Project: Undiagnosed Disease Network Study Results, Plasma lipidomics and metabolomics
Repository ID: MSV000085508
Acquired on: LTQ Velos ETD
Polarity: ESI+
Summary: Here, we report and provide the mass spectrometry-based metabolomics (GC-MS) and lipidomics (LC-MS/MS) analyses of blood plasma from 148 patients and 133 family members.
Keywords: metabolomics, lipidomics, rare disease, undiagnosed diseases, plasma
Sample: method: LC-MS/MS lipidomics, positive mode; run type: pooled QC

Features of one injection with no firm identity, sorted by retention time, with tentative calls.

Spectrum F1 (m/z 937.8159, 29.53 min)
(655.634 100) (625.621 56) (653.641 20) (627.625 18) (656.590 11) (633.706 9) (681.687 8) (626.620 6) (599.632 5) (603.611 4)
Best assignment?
Ion C59H110NaO6+, likely [M+Na]+ of C59H110O6; structure open. Likely class: Glycerolipids. A better scan would help confirm this.
Peak assignments: 653.641 C42H85O4+

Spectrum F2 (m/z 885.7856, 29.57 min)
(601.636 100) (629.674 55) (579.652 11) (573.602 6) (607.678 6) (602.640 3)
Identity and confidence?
Ion formula C55H106NaO6+; adduct and structure open. A better scan would help confirm this.

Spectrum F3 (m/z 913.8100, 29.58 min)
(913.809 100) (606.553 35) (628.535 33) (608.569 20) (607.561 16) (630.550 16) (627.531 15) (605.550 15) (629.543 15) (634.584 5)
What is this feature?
Tentative composition C57H108NaO6+. What was isolated is the M+2 isotope of that ion.

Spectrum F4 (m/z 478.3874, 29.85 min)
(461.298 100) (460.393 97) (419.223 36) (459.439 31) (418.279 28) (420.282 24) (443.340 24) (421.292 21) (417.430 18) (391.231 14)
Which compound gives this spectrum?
Tentative composition C29H52NO4+. A better scan would help confirm this.

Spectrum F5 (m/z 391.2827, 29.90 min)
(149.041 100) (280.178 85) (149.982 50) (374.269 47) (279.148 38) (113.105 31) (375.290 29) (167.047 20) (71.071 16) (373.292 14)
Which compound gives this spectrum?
Tentative composition C24H39O4+. A better scan would help confirm this. Much of the strong signal is not assigned to this ion.

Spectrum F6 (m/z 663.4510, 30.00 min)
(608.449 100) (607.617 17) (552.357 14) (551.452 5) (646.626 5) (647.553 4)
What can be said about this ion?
Tentative composition C42H64O4P+. A better scan would help confirm this. Much of the strong signal is not assigned to this ion.

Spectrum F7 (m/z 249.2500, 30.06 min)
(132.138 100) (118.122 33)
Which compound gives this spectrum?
No confident match or formula.

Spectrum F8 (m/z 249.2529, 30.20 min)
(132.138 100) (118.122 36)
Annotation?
Small ions: 132.138 C7H18NO+, 118.122 C6H16NO+.
